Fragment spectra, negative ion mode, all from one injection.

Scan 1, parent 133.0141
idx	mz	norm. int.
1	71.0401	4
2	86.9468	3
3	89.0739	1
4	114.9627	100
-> Tentative composition C4H5O5-. This scan alone may not settle the call. Some main peaks are unassigned, so the spectrum may be mixed. It comes off at 7.2 min. CE 35.

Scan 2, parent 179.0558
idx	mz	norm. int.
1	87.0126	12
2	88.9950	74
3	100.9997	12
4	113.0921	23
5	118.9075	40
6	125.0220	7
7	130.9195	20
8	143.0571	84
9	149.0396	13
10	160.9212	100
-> Tentative composition C6H11O6-. This scan alone may not settle the call. Some main peaks are unassigned, so the spectrum may be mixed. It comes off at 7.2 min. CE 35.

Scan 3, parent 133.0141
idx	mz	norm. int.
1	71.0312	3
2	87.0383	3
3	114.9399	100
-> Tentative composition C4H5O5-. Some main peaks are unassigned, so the spectrum may be mixed. It comes off at 7.2 min. CE 35.

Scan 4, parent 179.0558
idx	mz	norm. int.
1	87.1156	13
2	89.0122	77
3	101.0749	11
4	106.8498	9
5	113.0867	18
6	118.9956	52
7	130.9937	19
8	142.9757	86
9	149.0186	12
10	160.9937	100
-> Tentative composition C6H11O6-. This scan alone may not settle the call. Some main peaks are unassigned, so the spectrum may be mixed. It comes off at 7.2 min. CE 35.

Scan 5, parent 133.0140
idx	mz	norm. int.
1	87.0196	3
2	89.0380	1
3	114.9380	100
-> Tentative composition C4H5O5-. This scan alone may not settle the call. Some main peaks are unassigned, so the spectrum may be mixed. It comes off at 7.2 min. CE 35.

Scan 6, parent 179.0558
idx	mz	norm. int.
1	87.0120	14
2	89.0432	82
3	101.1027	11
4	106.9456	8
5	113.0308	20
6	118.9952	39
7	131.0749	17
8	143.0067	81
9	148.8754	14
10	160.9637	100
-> Tentative composition C6H11O6-. This ion alone may not settle the call. Some main peaks are unassigned, so the spectrum may be mixed. It comes off at 7.2 min. CE 35.

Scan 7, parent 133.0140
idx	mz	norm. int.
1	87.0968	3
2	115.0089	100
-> Tentative composition C4H5O5-. This scan alone may not settle the call. Some main peaks are unassigned, so the spectrum may be mixed. It comes off at 7.2 min. CE 35.

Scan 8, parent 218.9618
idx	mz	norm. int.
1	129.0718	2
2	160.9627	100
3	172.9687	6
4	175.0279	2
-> Likely inorganic or metal-containing ion. (p = 0.65). It comes off at 7.3 min. CE 35.

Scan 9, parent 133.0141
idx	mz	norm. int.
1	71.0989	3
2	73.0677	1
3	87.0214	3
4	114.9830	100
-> Tentative composition C4H5O5-. This scan alone may not settle the call. Some main peaks are unassigned, so the spectrum may be mixed. It comes off at 7.3 min. CE 35.

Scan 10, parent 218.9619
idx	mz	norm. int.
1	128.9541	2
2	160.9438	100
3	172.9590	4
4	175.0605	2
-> Likely inorganic or metal-containing ion. (p = 0.65). It comes off at 7.3 min. CE 35.

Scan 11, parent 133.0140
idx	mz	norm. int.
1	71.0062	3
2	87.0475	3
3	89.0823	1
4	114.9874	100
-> Tentative composition C4H5O5-. This scan alone may not settle the call. Some main peaks are unassigned, so the spectrum may be mixed. It comes off at 7.3 min. CE 35.

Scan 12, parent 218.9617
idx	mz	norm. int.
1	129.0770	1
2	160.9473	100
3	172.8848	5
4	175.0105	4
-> Likely inorganic or metal-containing ion. (p = 0.65). It comes off at 7.3 min. CE 35.

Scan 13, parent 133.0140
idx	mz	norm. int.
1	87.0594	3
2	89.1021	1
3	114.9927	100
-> Tentative composition C4H5O5-. This scan alone may not settle the call. Some main peaks are unassigned, so the spectrum may be mixed. It comes off at 7.3 min. CE 35.

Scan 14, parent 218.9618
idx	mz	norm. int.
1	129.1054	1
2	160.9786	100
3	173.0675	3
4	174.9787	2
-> Likely inorganic or metal-containing ion. (p = 0.65). It comes off at 7.3 min. CE 35.

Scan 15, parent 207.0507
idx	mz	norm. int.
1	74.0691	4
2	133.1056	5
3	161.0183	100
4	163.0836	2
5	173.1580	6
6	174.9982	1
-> Tentative composition C7H11O7-. This ion alone may not settle the call. Some main peaks are unassigned, so the spectrum may be mixed. It comes off at 7.3 min. CE 35.

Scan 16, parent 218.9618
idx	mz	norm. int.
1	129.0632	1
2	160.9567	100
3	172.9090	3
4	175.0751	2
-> Tentative composition C8H5Cl2O3-. This scan alone may not settle the call. (p = 0.78). It comes off at 7.4 min. CE 35.
Peaks: 160.9567: C6H3Cl2O- (C2H2O2 lost)

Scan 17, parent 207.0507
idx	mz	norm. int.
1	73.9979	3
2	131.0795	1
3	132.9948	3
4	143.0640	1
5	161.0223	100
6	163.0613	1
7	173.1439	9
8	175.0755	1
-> Tentative composition C7H11O7-. This ion alone may not settle the call. Some main peaks are unassigned, so the spectrum may be mixed. It comes off at 7.4 min. CE 35.

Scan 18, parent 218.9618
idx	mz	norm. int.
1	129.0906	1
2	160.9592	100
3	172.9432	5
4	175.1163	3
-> Tentative composition C8H5Cl2O3-. This scan alone may not settle the call. Some main peaks are unassigned, so the spectrum may be mixed. It comes off at 7.4 min. CE 35.

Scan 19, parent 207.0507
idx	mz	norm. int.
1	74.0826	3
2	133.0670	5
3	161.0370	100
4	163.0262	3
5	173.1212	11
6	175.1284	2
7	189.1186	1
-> Tentative composition C7H11O7-. This ion alone may not settle the call. Some main peaks are unassigned, so the spectrum may be mixed. It comes off at 7.4 min. CE 35.

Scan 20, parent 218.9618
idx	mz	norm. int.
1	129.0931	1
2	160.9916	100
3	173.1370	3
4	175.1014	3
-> Tentative composition C8H5Cl2O3-. This scan alone may not settle the call. Some main peaks are unassigned, so the spectrum may be mixed. It comes off at 7.4 min. CE 35.

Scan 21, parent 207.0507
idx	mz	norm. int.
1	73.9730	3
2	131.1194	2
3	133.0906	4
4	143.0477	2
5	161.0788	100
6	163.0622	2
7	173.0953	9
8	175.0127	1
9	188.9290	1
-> Tentative composition C7H11O7-. This ion alone may not settle the call. Some main peaks are unassigned, so the spectrum may be mixed. It comes off at 7.4 min. CE 35.

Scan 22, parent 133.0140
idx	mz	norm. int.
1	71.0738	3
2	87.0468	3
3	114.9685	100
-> Tentative composition C4H5O5-. This scan alone may not settle the call. Some main peaks are unassigned, so the spectrum may be mixed. It comes off at 7.4 min. CE 35.

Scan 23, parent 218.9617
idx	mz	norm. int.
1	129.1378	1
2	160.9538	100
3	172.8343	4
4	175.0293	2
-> Ion formula C8H5Cl2O3-; adduct and structure open. This scan alone may not settle the call. Some main peaks are unassigned, so the spectrum may be mixed. It comes off at 7.4 min. CE 35.

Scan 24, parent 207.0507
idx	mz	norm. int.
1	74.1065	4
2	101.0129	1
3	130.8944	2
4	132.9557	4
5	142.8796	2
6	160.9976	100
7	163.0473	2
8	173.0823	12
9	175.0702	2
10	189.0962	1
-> Tentative composition C7H11O7-. This ion alone may not settle the call. Some main peaks are unassigned, so the spectrum may be mixed. It comes off at 7.5 min. CE 35.

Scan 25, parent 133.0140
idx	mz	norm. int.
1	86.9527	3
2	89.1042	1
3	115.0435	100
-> Tentative composition C4H5O5-. This scan alone may not settle the call. Some main peaks are unassigned, so the spectrum may be mixed. It comes off at 7.5 min. CE 35.

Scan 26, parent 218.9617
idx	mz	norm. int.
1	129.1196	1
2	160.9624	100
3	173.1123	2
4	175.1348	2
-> Tentative composition C8H5Cl2O3-. This scan alone may not settle the call. Some main peaks are unassigned, so the spectrum may be mixed. It comes off at 7.5 min. CE 35.

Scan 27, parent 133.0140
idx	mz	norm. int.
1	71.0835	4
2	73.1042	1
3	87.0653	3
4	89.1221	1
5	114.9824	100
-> Tentative composition C4H5O5-. Some main peaks are unassigned, so the spectrum may be mixed. It comes off at 7.5 min. CE 35.

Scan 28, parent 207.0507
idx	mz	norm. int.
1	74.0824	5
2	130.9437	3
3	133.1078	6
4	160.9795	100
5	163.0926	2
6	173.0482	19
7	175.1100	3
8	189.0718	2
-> Tentative composition C7H11O7-. This ion alone may not settle the call. Some main peaks are unassigned, so the spectrum may be mixed. It comes off at 7.5 min. CE 35.

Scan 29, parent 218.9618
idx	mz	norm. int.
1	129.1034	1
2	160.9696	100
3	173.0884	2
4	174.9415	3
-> Likely inorganic or metal-containing ion. (p = 0.65). It comes off at 7.5 min. CE 35.

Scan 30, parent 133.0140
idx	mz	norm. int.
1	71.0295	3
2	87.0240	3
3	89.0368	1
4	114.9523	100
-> Tentative composition C4H5O5-. This scan alone may not settle the call. Some main peaks are unassigned, so the spectrum may be mixed. It comes off at 7.6 min. CE 35.

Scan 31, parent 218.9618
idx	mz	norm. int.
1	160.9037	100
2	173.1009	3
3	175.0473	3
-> Tentative composition C8H5Cl2O3-. This scan alone may not settle the call. Some main peaks are unassigned, so the spectrum may be mixed. It comes off at 7.6 min. CE 35.

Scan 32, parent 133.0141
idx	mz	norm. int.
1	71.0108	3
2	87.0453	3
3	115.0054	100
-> Tentative composition C4H5O5-. This scan alone may not settle the call. It comes off at 7.6 min. CE 35.

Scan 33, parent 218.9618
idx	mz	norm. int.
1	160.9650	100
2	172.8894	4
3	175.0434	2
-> Tentative composition C8H5Cl2O3-. This scan alone may not settle the call. Some main peaks are unassigned, so the spectrum may be mixed. It comes off at 7.6 min. CE 35.

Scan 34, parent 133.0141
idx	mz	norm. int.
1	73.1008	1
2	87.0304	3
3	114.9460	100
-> Ion formula C4H5O5-; adduct and structure open. This scan alone may not settle the call. Some main peaks are unassigned, so the spectrum may be mixed. It comes off at 7.6 min. CE 35.

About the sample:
Listed for the study as a whole: Jatropha curcas, blank sample
Instrument: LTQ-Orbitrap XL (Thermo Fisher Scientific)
Run details: dev stage: stage 3; organism: Jatropha curcas; tissue: fruit; isolate: KDRI2022_SE15_JC0003
Dataset: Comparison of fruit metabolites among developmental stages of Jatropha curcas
